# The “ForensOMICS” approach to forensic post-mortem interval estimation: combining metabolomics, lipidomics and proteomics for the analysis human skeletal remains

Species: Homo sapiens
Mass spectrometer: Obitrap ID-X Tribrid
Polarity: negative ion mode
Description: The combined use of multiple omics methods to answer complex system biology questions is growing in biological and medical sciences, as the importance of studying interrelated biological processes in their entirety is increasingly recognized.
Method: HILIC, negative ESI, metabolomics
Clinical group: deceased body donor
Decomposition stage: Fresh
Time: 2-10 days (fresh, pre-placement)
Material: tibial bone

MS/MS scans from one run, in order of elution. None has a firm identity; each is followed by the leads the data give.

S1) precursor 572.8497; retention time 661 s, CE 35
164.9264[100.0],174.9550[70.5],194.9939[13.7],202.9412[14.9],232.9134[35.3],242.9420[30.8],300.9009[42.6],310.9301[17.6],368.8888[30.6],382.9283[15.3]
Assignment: Likely inorganic or metal-containing ion.

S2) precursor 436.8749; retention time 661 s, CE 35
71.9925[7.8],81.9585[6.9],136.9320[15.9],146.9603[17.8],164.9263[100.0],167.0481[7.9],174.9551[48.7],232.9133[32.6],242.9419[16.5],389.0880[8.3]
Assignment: Likely inorganic or metal-containing ion.

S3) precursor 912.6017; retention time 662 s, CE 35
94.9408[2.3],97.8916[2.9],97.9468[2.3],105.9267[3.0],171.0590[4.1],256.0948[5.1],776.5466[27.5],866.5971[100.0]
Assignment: Ion formula probably C49H87NO12P-. Another ion of the same compound would help confirm this.

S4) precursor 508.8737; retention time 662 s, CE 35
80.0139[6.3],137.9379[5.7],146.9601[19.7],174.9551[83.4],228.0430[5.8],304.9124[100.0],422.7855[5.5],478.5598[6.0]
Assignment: Likely inorganic or metal-containing ion.

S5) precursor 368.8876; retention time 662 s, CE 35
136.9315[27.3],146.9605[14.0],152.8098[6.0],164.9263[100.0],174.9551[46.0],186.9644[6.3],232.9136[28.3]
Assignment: Likely inorganic or metal-containing ion. The spectrum may be mixed.

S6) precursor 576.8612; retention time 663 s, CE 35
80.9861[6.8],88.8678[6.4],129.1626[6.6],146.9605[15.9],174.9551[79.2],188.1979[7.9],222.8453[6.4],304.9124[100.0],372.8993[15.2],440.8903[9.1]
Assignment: Likely inorganic or metal-containing ion.

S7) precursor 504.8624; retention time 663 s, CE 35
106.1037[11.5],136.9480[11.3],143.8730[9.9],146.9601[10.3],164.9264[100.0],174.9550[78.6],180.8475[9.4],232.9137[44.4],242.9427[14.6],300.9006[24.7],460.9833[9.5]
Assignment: Likely inorganic or metal-containing ion.

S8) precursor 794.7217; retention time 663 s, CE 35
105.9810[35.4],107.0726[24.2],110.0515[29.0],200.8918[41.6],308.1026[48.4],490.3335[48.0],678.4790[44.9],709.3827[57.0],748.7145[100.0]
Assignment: Ion formula probably C49H96NO6-. Some main peaks are unassigned, so the spectrum may be mixed.

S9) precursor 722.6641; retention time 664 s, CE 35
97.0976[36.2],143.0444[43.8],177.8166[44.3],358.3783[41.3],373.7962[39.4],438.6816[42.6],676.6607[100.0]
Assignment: Ion formula probably C45H88NO5-. Some main peaks are unassigned, so the spectrum may be mixed.

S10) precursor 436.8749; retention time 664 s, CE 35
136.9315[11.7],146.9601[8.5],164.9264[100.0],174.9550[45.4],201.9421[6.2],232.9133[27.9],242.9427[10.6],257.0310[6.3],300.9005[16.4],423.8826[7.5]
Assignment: Likely inorganic or metal-containing ion.

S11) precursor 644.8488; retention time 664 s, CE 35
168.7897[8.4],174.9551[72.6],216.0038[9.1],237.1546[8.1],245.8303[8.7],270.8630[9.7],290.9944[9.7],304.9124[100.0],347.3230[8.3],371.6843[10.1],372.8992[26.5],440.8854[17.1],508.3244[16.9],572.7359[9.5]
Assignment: Likely inorganic or metal-containing ion.

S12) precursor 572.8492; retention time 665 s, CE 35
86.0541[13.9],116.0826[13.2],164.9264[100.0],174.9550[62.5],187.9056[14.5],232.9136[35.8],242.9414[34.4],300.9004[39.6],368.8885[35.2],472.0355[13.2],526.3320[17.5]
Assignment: Likely inorganic or metal-containing ion.

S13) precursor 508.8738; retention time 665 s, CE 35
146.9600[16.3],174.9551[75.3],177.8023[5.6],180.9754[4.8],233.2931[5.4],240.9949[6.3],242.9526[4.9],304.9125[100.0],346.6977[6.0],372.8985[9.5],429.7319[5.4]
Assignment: Likely inorganic or metal-containing ion.

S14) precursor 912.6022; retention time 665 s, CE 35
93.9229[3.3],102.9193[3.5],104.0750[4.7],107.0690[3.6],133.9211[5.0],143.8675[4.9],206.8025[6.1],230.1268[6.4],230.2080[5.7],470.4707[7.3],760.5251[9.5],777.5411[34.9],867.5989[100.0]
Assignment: Ion formula probably C49H87NO12P-. Another ion of the same compound would help confirm this.

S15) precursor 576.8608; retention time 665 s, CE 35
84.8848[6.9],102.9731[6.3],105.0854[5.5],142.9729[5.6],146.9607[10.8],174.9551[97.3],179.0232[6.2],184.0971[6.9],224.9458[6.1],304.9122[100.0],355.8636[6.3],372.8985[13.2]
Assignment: Likely inorganic or metal-containing ion.
